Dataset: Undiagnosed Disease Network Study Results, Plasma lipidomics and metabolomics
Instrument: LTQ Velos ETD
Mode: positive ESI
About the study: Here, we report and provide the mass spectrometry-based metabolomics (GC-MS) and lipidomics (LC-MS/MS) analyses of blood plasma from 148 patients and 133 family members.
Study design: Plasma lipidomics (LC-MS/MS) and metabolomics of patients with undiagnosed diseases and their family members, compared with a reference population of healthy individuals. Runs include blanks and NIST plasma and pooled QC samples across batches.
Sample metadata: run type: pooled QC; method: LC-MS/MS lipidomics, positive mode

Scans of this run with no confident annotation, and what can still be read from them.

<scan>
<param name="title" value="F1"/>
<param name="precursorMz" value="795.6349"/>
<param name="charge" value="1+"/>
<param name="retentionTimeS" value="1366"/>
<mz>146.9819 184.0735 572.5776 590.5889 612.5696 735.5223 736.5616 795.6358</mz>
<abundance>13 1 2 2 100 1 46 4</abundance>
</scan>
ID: Precursor loses C3H9N to 736.5616. Ion C44H89N2NaO6P+, likely [M+Na]+ of C44H89N2O6P; structure open.

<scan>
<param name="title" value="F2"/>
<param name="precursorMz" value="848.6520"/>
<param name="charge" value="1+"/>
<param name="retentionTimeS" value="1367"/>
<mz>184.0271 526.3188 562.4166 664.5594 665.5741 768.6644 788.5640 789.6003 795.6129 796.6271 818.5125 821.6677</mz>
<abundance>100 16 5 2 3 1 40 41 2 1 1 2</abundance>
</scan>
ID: Tentative composition C50H91NO7P+. A better scan would help confirm this.

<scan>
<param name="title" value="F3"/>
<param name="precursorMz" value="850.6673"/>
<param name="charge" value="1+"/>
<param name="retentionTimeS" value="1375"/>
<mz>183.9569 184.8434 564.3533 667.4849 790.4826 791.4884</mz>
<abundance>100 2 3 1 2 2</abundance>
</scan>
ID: Tentative composition C50H93NO7P+. A better scan would help confirm this.

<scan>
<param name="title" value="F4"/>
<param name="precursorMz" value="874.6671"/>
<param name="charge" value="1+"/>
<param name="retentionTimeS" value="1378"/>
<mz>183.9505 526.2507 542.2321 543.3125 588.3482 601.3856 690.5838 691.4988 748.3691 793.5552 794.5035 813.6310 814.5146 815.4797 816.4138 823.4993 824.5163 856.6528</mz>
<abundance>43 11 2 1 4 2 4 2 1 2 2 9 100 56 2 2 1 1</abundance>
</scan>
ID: Tentative composition C52H93NO7P+. A better scan would help confirm this. Some main peaks are unassigned, so the spectrum may be mixed.

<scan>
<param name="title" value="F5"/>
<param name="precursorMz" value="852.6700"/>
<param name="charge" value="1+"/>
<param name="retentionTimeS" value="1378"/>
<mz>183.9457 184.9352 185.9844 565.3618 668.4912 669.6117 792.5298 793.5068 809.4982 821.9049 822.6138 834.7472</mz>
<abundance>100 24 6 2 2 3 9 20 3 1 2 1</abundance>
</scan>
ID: Tentative composition C50H93NO7P+. What was isolated is the M+2 isotope of that ion.

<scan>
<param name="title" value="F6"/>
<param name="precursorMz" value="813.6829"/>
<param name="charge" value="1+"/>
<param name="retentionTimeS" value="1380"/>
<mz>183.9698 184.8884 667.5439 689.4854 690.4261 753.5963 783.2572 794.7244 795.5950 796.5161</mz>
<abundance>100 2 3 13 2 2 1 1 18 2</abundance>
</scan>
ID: Tentative composition C47H94N2O6P+. A better scan would help confirm this. Some main peaks are unassigned, so the spectrum may be mixed.

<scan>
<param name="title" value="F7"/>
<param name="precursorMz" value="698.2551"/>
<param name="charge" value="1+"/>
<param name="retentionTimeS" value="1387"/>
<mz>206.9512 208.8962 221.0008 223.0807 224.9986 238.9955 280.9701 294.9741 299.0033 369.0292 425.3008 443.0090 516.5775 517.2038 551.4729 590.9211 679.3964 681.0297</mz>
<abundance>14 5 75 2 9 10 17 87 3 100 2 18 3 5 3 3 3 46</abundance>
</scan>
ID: Reads as siloxane background ion. A better scan would help confirm this.

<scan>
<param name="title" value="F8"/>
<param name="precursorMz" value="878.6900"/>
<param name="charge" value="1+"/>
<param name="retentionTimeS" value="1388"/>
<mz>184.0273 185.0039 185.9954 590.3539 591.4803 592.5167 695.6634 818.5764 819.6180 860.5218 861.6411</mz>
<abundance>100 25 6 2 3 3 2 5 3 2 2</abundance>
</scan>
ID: Tentative composition C52H95NO7P+. What was isolated is the M+2 isotope of that ion.

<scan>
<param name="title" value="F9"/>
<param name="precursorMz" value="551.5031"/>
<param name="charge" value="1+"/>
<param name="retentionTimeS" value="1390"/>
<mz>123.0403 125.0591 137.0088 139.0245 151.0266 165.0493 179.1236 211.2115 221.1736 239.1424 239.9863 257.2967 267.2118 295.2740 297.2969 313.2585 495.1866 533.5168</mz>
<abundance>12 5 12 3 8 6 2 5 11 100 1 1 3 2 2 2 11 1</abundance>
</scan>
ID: Composition C35H67O4+; not identified further. A better scan would help confirm this.

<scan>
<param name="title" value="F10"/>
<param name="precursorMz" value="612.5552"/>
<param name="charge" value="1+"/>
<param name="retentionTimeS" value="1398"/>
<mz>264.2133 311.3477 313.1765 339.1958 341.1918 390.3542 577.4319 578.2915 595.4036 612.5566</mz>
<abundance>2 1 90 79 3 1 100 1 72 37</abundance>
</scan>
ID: Tentative composition C37H74NO5+. A better scan would help confirm this. Some main peaks are unassigned, so the spectrum may be mixed.

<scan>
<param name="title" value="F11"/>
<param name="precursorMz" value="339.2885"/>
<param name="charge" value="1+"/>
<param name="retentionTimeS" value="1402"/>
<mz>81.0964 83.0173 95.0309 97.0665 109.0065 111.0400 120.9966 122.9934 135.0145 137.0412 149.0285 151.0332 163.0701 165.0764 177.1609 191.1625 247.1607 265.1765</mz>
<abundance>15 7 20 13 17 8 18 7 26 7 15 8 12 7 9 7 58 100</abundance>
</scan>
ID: Composition C21H39O3+; not identified further. A better scan would help confirm this. Some main peaks are unassigned, so the spectrum may be mixed.

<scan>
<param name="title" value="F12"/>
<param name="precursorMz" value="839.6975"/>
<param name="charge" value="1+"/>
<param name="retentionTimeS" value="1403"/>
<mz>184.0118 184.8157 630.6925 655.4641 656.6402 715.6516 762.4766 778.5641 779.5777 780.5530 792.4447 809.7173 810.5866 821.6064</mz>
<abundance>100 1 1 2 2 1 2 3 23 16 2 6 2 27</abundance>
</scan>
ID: Tentative composition C49H96N2O6P+. A better scan would help confirm this.

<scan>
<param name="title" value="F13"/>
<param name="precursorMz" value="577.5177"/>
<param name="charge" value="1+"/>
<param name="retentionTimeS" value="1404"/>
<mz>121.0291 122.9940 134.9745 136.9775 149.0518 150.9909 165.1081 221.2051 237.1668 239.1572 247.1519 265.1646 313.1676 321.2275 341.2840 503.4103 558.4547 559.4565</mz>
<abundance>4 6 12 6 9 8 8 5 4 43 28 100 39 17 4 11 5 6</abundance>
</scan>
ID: Composition C37H69O4+; not identified further. A better scan would help confirm this. Some main peaks are unassigned, so the spectrum may be mixed.

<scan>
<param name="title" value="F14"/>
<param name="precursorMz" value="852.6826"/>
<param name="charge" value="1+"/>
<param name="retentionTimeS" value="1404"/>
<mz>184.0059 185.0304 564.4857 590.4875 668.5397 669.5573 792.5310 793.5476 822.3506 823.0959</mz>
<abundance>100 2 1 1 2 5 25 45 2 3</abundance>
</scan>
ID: Tentative composition C50H95NO7P+. A better scan would help confirm this.

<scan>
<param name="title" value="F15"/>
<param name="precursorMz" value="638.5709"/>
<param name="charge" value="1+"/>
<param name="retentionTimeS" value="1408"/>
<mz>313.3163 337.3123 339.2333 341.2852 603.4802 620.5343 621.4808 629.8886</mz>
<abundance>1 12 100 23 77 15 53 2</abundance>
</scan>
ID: Tentative composition C39H76NO5+.

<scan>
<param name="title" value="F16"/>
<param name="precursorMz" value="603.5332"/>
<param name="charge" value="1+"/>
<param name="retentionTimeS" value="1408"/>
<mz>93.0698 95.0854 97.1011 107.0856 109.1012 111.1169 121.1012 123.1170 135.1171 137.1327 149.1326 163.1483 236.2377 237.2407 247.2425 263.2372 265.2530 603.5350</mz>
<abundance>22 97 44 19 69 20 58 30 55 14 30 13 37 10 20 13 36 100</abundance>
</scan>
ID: Ion C39H71O4+, likely [M+H-H2O]+ of C39H72O5; structure open.

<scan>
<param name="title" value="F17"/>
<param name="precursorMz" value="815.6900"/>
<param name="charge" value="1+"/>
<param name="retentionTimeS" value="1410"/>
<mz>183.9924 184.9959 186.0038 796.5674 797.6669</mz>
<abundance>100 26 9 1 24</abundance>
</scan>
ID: Tentatively the lipid SM 42:2;O2 (C47H93N2O6P, [M+H]+). What was isolated is the M+2 isotope of that ion.

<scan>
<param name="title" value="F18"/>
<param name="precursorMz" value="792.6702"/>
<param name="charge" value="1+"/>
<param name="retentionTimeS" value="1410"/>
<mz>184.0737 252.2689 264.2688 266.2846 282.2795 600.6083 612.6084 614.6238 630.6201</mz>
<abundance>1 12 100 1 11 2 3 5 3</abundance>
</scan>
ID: Fragments: 264.2688 C18H34N+, 252.2689 C17H34N+. Likely the lipid HexCer 42:2;O2 (C48H91NO8, [M+H-H2O]+).

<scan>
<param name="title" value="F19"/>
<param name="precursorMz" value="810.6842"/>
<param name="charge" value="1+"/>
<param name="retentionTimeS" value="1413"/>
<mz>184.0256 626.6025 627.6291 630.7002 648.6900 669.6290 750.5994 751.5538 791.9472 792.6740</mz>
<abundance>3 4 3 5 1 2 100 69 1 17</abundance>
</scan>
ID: Precursor loses H2O to 792.6740. Tentative composition C48H92NO8+. A better scan would help confirm this.

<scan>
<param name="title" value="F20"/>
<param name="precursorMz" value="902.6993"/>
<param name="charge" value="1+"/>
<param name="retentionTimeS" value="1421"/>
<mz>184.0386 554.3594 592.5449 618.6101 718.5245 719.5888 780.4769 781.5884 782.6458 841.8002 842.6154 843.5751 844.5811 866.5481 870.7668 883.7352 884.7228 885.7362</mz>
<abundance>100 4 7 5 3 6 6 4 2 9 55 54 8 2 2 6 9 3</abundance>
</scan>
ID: Tentatively the lipid PC O-46:7 (C54H96NO7P, [M+H]+). A better scan would help confirm this.

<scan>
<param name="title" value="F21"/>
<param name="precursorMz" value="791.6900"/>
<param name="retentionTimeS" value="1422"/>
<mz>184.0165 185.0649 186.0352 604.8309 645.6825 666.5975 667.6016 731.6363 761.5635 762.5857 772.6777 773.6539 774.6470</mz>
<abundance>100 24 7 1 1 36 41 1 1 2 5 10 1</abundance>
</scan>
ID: Tentatively the lipid SM 40:0;O2 (C45H93N2O6P, [M+H]+). What was isolated is the M+2 isotope of that ion.

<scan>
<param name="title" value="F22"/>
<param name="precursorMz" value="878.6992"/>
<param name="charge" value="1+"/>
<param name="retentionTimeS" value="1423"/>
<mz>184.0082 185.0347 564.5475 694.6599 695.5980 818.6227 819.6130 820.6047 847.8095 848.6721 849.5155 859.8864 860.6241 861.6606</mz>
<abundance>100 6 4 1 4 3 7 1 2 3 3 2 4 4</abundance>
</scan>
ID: Tentative composition C52H97NO7P+. A better scan would help confirm this.

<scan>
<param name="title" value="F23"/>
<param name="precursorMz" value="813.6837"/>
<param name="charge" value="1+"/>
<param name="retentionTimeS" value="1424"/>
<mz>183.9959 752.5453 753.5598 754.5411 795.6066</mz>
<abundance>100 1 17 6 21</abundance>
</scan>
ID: Tentative composition C47H94N2O6P+. A better scan would help confirm this.

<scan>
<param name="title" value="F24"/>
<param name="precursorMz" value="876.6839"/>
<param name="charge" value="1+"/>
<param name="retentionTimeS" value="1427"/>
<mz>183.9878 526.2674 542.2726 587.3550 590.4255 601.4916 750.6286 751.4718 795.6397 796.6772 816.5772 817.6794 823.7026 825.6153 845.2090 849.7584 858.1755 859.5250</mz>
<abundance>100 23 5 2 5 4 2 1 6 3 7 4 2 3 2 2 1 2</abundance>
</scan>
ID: Tentative composition C52H95NO7P+. A better scan would help confirm this.

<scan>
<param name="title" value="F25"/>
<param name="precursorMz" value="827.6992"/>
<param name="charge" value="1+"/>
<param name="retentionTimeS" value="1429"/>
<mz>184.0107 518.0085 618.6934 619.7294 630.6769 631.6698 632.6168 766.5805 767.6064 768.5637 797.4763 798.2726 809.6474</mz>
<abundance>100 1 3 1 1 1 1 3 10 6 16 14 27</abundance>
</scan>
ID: Tentative composition C48H96N2O6P+. A better scan would help confirm this.
